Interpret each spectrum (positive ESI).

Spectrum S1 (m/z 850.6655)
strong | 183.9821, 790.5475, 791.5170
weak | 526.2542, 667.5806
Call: Best ion formula, uncertain: C50H93NO7P+. Much of the strong signal is not assigned to this ion. Retention 23.6 min.

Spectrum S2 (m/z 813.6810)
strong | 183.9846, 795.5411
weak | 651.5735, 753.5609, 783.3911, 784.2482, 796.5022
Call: Best ion formula, uncertain: C47H94N2O6P+. This scan alone may not settle the call. Much of the strong signal is not assigned to this ion. Retention 23.6 min.

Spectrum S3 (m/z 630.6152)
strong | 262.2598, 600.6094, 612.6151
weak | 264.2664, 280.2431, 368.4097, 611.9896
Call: Ion formula C42H80NO2+; adduct and structure open. This scan alone may not settle the call. Much of the strong signal is not assigned to this ion. Retention 24.4 min.

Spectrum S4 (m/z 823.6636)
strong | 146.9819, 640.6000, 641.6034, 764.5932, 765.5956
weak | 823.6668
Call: Likely formula C46H93N2O6P ([M+Na]+, ion C46H93N2NaO6P+). Likely class: Sphingolipids. Confidence 0.90. Retention 23.5 min.
Peak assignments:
823.6668 C46H93N2NaO6P+ (precursor)
764.5932 C43H84NNaO6P+ (C3H9N lost)
146.9819 C2H5NaO4P+

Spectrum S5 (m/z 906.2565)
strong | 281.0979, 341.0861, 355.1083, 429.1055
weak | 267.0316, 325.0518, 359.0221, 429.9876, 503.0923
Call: Reads as siloxane background ion. This scan alone may not settle the call. Confidence 0.93. Retention 23.8 min.

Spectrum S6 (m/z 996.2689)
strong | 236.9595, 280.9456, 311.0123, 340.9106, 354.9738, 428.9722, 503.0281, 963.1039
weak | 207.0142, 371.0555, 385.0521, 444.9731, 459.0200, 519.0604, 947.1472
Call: Reads as siloxane background ion. This scan alone may not settle the call. Confidence 0.93. Retention 23.6 min.

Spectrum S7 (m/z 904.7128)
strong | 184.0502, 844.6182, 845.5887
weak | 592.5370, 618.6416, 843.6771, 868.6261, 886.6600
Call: Best ion formula, uncertain: C54H99NO7P+. This scan alone may not settle the call. Confidence 0.71. Retention 23.8 min.

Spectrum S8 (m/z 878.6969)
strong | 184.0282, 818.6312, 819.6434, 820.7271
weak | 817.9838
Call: Best ion formula, uncertain: C52H97NO7P+. This scan alone may not settle the call. Confidence 0.70. Retention 23.8 min.
Peak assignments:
184.0282 C8H9O3P+•

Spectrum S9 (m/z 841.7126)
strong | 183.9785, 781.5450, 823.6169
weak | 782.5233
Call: A weak lead: SM 44:1;O3, C49H99N2O7P, [M+H-H2O]+. Confidence 0.53. Retention 23.9 min.

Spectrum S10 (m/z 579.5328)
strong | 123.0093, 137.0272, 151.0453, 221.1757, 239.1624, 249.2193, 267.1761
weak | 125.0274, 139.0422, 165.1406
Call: Ion formula C37H71O4+; adduct and structure open. This scan alone may not settle the call. Retention 23.9 min.

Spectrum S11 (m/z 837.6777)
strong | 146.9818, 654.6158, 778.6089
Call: Probably SM 42:1;O2, C47H95N2O6P, as [M+Na]+. Confidence 0.83. Retention 24.0 min.
Peak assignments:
778.6089 C44H86NNaO6P+ (C3H9N lost)
146.9818 C2H5NaO4P+

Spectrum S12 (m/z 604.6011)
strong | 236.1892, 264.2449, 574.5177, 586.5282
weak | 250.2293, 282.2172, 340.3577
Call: Ion formula C40H78NO2+; adduct and structure open. This scan alone may not settle the call. Much of the strong signal is not assigned to this ion. Retention 24.3 min.

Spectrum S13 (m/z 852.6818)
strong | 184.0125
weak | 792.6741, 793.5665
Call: Best ion formula, uncertain: C50H95NO7P+. This scan alone may not settle the call. Confidence 0.71. Retention 23.7 min.

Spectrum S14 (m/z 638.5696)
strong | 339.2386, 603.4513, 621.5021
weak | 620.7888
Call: Best ion formula, uncertain: C39H76NO5+. Likely class: Glycerolipids. This scan alone may not settle the call. Confidence 0.81. Retention 23.1 min.
Peak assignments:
339.2386 C19H33NO4+•

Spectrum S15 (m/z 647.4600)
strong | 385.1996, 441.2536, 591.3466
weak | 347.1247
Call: Best ion formula, uncertain: C42H64O3P+. This scan alone may not settle the call. Confidence 0.61. Retention 24.4 min.
Peak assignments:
441.2536 C27H38O3P+
Chance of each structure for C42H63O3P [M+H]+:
Irgafos 168, CC(C)(C)c1ccc(OP(Oc2ccc(C(C)(C)C)cc2C(C)(C)C)Oc2ccc(C(C)(C)C)cc2C(C)(C)C)c(C(C)(C)C)c1: 31%
not listed: 69%

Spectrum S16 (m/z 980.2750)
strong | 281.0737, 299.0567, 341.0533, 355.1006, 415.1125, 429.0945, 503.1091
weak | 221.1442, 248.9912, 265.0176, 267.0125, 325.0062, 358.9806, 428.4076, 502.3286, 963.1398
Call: Reads as siloxane background ion. This scan alone may not settle the call. Confidence 0.93. Retention 24.4 min.

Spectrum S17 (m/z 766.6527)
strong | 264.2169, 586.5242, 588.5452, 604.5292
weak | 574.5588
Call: Best ion formula, uncertain: C46H88NO7+. This scan alone may not settle the call. Confidence 0.78. Retention 23.3 min.
Peak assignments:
604.5292 C38H70NO4+ (C8H18O3 lost)
588.5452 C39H72O3+•
264.2169 C13H30NO4+

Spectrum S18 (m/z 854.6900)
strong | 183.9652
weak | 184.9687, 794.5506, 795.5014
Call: Best ion formula, uncertain: C50H95NO7P+. The selected precursor is its M+2 isotope peak. Retention 23.8 min.

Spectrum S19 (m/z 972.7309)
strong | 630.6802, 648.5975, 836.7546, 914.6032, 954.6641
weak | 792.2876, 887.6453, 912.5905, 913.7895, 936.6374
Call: Ion formula C54H102NO13+; adduct and structure open. This scan alone may not settle the call. Retention 22.9 min.

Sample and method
Source: Homo sapiens
Mass spectrometer: LTQ Velos ETD
Preparation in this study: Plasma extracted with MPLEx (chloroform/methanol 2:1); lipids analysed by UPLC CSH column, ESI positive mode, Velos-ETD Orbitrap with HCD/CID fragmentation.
Material: blood plasma
Method: LC-MS/MS lipidomics, positive mode
Clinical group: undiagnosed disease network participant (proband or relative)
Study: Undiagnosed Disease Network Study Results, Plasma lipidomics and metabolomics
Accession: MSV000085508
